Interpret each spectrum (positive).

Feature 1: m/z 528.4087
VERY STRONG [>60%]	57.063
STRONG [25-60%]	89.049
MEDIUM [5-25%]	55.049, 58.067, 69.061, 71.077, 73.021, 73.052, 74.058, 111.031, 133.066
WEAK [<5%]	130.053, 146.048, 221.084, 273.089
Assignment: Tentative composition C26H58NO9+. This scan alone may not settle the call. Much of the strong signal is not assigned to this ion. Eluted at 2.3 min.

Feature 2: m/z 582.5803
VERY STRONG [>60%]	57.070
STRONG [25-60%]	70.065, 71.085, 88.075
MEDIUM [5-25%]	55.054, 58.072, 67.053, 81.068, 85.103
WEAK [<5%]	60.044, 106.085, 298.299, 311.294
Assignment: Ranked ion formulas (unconfirmed): C37H76NO3+ 0.76. Top candidate: [M+H]+ of C37H75NO3. If C37H76NO3+: peaks explained: 311.294 C20H39O2+, 106.085 C4H12NO2+, 88.075 C4H10NO+, 81.068 C6H9+, 71.085 C5H11+, 70.065 C4H8N+, 67.053 C5H7+, 60.044 C2H6NO+, 57.070 C4H9+, 55.054 C4H7+. Eluted at 2.4 min.

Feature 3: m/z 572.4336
VERY STRONG [>60%]	57.069 [C4H9+]
STRONG [25-60%]	71.085 [C5H11+], 89.058 [C4H9O2+]
MEDIUM [5-25%]	55.055 [C4H7+], 58.072, 69.068, 83.083, 85.103, 87.044 [C4H7O2+], 195.103, 237.107
WEAK [<5%]	73.066 [C4H9O+], 79.057, 147.099, 280.046, 280.067
Assignment: Tentatively CCCCCCCCCCOCCOCCOCCOCCOCCOCCOCCOCCOCCO or a related isomer (C28H58O10, [M+NH4]+). Class: Organooxygen compounds. (p = 0.55). Eluted at 2.3 min.
Candidates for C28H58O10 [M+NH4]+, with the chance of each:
- CCCCCCCCCCOCCOCCOCCOCCOCCOCCOCCOCCOCCO 55%
- other 45%

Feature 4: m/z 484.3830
VERY STRONG [>60%]	57.069 [C4H9+]
STRONG [25-60%]	89.060 [C4H9O2+]
MEDIUM [5-25%]	71.084 [C5H11+], 338.152
WEAK [<5%]	95.082, 120.078, 254.199
Assignment: C24H54NO8+; most likely C24H50O8 as [M+NH4]+. No structure assigned. (p = 0.88). Eluted at 2.3 min.
Candidates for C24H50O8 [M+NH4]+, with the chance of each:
- CCCCCCCCCCOCCOCCOCCOCCOCCOCCOCCO 50%
- CC(C)CCCCCCCOCCOCCOCCOCCOCCOCCOCCO 5%
- CCCCCCCCOCCOCCOCCOCCOCCOCCOCCOCC 4%
- other 41%

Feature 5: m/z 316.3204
VERY STRONG [>60%]	57.070 [C4H9+]
STRONG [25-60%]	70.064 [C4H8N+]
MEDIUM [5-25%]	53.038 [C4H5+], 91.053, 102.092 [C5H12NO+], 126.123
Assignment: Tentatively 2-[2-hydroxyethyl(pentadecyl)amino]ethanol, CCCCCCCCCCCCCCCN(CCO)CCO or a related isomer (C19H41NO2, [M+H]+). Class: Organonitrogen compounds. (p = 0.53). Eluted at 2.3 min.
Candidates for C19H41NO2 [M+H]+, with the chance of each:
- 2-[2-hydroxyethyl(pentadecyl)amino]ethanol, CCCCCCCCCCCCCCCN(CCO)CCO 53%
- other 47%

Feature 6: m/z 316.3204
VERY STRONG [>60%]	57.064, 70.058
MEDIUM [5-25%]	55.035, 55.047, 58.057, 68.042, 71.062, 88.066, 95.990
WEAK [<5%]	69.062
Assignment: Tentative composition C19H42NO2+. This scan alone may not settle the call. Much of the strong signal is not assigned to this ion. Eluted at 2.3 min.

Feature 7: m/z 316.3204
VERY STRONG [>60%]	57.069 [C4H9+]
STRONG [25-60%]	55.056, 68.048 [C4H6N+], 70.064 [C4H8N+], 77.038
MEDIUM [5-25%]	55.040, 56.051, 58.061, 74.056, 81.069 [C6H9+], 82.062, 100.073, 127.056, 134.055, 136.065, 138.921, 147.021, 162.088, 165.073, 167.069, 174.087, 209.086
Assignment: The ion is C19H42NO2+. (p = 0.92). Eluted at 2.4 min.
Candidates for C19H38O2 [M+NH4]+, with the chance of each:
- Isopropyl palmitate, CCCCCCCCCCCCCCCC(=O)OC(C)C 24%
- Ethyl heptadecanoate, CCCCCCCCCCCCCCCCC(=O)OCC 9%
- nonyl decanoate, CCCCCCCCCOC(=O)CCCCCCCCC 6%
- decyl 7-methyloctanoate, CCCCCCCCCCOC(=O)CCCCCC(C)C 5%
- 8-methylnonyl nonanoate, CCCCCCCCC(=O)OCCCCCCCC(C)C 5%
- other 51%

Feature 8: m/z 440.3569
VERY STRONG [>60%]	57.070 [C4H9+]
STRONG [25-60%]	55.054 [C4H7+]
MEDIUM [5-25%]	67.052, 69.031, 70.028, 79.052, 89.058 [C4H9O2+], 90.063, 159.065 [C7H11O4+], 178.074, 181.087 [C10H13O3+], 206.090, 220.099, 299.058, 322.119
WEAK [<5%]	272.225
Assignment: Tentatively CCCCCCCCCCOCCOCCOCCOCCOCCOCCO or a related isomer (C22H46O7, [M+NH4]+). This scan alone may not settle the call. (p = 0.65). Eluted at 2.3 min.
Candidates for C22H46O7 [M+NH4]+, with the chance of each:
- CCCCCCCCCCOCCOCCOCCOCCOCCOCCO 65%
- other 35%

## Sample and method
Source: Antarctic bacteria
Acquired on: Agilent QTOF
Medium: M2
Title: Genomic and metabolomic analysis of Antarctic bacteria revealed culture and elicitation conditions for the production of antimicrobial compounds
